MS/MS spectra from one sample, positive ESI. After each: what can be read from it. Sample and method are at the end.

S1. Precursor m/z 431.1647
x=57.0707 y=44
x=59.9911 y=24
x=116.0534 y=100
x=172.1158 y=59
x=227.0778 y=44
Fragments with one fitting formula: 57.0707 C4H9+. Tentative formulas, best first: C22H27N2O5S+ 0.09. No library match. RT 40.7 min.

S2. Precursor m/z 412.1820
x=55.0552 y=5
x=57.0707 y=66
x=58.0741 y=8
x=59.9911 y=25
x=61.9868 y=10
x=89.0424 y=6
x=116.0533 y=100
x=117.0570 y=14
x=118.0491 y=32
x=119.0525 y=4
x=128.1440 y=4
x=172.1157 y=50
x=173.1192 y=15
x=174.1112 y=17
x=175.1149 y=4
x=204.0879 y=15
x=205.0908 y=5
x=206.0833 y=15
Fragments with one fitting formula: 118.0491 C4H8NO3+, 57.0707 C4H9+, 55.0552 C4H7+. Formula: undetermined. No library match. RT 40.5 min.

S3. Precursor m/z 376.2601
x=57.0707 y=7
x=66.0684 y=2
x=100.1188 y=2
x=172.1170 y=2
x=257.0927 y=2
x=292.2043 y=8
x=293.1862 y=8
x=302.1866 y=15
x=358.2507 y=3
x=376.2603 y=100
Likely CC(C)(C)C(=O)Nc1cc(NC(=O)C(C)(C)C)cc(NC(=O)C(C)(C)C)c1 (C21H33N3O3, [M+H]+). Estimated probability 0.74. RT 35.9 min.
Annotated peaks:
- 57.0707 = C4H9+ (*C(C)(C)C)
- 292.2043 = C16H26N3O2+ (*Nc1cc(NC(=O)C(C)(C)C)cc(NC(=O)C(C)(C)C)c1)
- 293.1862 = C16H25N2O3+ (C5H9N lost)
- 302.1866 = C17H24N3O2+ (C4H10O lost)
- 358.2507 = C21H32N3O2+ (H2O lost)
- 376.2603 = C21H34N3O3+ precursor
Possible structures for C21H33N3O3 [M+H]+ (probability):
- 0.74 CC(C)(C)C(=O)Nc1cc(NC(=O)C(C)(C)C)cc(NC(=O)C(C)(C)C)c1
- 0.26 other

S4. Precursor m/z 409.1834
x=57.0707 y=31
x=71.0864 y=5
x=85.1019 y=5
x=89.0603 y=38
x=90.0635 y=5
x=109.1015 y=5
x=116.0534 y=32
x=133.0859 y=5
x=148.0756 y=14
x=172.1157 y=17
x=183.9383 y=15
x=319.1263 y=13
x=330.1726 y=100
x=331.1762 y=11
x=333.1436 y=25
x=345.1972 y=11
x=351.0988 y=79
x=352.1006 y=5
Fragments with one fitting formula: 89.0603 C4H9O2+, 85.1019 C6H13+, 71.0864 C5H11+, 57.0707 C4H9+. Possible markers: 89.0603 (polyethylene glycol unit). Formula: undetermined. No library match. RT 33.9 min.

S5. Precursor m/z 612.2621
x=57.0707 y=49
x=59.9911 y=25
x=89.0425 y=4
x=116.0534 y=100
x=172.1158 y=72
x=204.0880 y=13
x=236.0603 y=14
Fragments with one fitting formula: 57.0707 C4H9+. Tentative formulas, best first: C33H42NO8S+ 0.16. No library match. RT 36.7 min.

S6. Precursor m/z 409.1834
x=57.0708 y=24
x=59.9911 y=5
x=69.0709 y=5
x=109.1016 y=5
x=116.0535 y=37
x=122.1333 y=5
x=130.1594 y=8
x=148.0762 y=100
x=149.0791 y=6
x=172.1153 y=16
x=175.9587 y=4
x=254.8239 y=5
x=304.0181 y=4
Fragments with one fitting formula: 130.1594 C8H20N+, 69.0709 C5H9+, 57.0708 C4H9+. Formula: undetermined. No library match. RT 35.4 min.

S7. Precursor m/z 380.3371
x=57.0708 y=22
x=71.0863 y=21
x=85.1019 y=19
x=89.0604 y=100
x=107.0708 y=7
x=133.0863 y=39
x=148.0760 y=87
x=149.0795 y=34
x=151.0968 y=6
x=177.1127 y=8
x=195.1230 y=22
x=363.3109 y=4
[M+NH4]+ of C20H42O5; probably 3,6,9,12-Tetraoxatetracosan-1-ol, CCCCCCCCCCCCOCCOCCOCCOCCO or a near isomer. Class: Organooxygen compounds. Estimated probability 0.86. RT 33.8 min.
Annotated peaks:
- 57.0708 = C4H9+
- 71.0863 = C5H11+
- 85.1019 = C6H13+
- 107.0708 = C4H11O3+
- 151.0968 = C6H15O4+
- 195.1230 = C8H19O5+ (C12H27N lost)
- 363.3109 = C20H43O5+ (NH3 lost)
Possible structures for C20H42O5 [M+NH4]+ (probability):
- 0.38 3,6,9,12-Tetraoxatetracosan-1-ol, CCCCCCCCCCCCOCCOCCOCCOCCO
- 0.62 other

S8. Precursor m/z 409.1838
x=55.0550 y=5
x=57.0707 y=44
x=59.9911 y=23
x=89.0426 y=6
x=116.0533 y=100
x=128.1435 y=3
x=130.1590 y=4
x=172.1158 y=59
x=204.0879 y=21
Fragments with one fitting formula: 57.0707 C4H9+, 55.0550 C4H7+. Formula: undetermined. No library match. RT 41.5 min.

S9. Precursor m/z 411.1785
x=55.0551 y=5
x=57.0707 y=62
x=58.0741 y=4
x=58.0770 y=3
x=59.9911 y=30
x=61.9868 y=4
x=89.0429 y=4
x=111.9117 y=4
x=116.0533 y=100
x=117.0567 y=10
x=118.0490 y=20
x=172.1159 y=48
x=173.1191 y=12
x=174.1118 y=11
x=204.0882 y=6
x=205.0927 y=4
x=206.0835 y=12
Fragments with one fitting formula: 118.0490 C4H8NO3+, 57.0707 C4H9+. Formula: undetermined. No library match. RT 40.5 min.

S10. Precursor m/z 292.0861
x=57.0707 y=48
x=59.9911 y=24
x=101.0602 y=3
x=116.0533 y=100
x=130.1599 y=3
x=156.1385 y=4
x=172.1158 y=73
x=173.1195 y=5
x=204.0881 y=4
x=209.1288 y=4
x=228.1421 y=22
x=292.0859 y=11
Losses from the precursor: C6H8O6 to 116.0533. Fragments with one fitting formula: 57.0707 C4H9+. Tentative formulas, best first: C11H18NO6S+ 0.27. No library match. RT 39.7 min.

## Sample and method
Source given for the study: environmental samples
Sample metadata: method: hydroxyl derivatization
Study: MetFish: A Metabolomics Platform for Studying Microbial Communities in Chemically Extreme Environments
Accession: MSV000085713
